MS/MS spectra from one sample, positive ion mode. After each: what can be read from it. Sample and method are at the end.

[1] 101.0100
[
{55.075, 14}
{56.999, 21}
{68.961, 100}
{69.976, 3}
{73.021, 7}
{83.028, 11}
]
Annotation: Reads as inorganic or metal-containing ion. This scan alone may not settle the call. Confidence 0.78. Elutes at 1.6 min.

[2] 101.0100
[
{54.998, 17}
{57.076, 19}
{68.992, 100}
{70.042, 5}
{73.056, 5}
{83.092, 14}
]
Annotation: Reads as inorganic or metal-containing ion. This scan alone may not settle the call. Confidence 0.78. Elutes at 1.6 min.

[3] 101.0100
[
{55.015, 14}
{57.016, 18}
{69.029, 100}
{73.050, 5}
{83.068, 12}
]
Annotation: Reads as inorganic or metal-containing ion. This scan alone may not settle the call. Confidence 0.72. Elutes at 1.6 min.

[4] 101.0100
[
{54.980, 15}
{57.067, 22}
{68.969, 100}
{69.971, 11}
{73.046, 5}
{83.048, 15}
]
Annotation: Reads as inorganic or metal-containing ion. Confidence 0.80. Elutes at 1.7 min.

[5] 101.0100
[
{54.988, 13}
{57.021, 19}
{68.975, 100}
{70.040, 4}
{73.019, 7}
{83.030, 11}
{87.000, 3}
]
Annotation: Reads as inorganic or metal-containing ion. This scan alone may not settle the call. Confidence 0.78. Elutes at 1.6 min.

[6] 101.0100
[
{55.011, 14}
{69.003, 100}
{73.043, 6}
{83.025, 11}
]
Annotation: Reads as inorganic or metal-containing ion. This scan alone may not settle the call. Confidence 0.78. Elutes at 1.6 min.

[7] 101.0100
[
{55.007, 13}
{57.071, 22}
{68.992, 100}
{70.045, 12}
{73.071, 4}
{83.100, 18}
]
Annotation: Reads as inorganic or metal-containing ion. This scan alone may not settle the call. Confidence 0.78. Elutes at 1.7 min.

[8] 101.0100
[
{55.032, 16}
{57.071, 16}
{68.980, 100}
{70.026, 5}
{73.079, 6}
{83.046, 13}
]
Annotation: Reads as inorganic or metal-containing ion. This scan alone may not settle the call. Confidence 0.78. Elutes at 1.6 min.

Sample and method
Species: Homo sapiens
MS platform: LTQ Orbitrap Velos (Thermo Scientific)
Sample: material: maternal plasma
Dataset: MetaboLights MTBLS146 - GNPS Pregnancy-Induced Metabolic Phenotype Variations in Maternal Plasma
Tags: Homo sapiens
